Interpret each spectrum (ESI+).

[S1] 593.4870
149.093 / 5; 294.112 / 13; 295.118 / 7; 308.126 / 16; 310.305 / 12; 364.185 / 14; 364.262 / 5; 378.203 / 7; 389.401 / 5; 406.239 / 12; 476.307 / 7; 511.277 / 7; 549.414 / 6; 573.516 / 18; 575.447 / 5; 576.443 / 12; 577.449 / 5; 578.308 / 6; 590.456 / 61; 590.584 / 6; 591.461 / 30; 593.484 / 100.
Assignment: Ion formula probably C38H66NaO3+. This ion alone may not settle the call. Much of the strong signal is not assigned to this ion. RT 814 s.

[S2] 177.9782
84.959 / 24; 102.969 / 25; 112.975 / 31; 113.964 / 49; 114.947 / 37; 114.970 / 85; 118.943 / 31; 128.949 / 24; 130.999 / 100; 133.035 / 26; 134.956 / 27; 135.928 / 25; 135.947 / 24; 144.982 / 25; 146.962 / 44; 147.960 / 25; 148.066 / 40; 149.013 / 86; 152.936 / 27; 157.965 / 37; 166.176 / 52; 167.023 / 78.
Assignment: Ion formula probably C4H4NO5S+. This ion alone may not settle the call. RT 893 s.

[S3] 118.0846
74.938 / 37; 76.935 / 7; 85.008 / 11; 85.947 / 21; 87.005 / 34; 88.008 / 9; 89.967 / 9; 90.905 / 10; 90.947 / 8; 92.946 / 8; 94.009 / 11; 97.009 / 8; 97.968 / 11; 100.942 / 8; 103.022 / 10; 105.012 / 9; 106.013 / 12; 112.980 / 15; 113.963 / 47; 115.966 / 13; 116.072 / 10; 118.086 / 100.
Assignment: Ion formula probably C5H12NO2+. A better scan would help confirm this. RT 900 s.

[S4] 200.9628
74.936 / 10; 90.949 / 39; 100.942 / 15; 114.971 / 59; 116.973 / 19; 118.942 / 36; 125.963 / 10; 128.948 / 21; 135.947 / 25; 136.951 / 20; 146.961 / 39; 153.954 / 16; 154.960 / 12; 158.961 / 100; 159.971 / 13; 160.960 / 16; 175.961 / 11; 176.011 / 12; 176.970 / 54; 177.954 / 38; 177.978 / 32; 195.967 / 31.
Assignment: Reads as inorganic or metal-containing ion. A better scan would help confirm this. RT 900 s.

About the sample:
Organism or sample type: Mus musculus
MS platform: maXis
Preparation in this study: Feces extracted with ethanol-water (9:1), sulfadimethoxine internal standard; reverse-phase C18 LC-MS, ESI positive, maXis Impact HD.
Sample metadata: antibiotics: none; treatment: normal chow diet; strain: C57Bl/6; material: feces; method: reverse phase C18, ESI positive, maXis Impact HD; time: 2 months; extract: ethanol-water (9:1)
Data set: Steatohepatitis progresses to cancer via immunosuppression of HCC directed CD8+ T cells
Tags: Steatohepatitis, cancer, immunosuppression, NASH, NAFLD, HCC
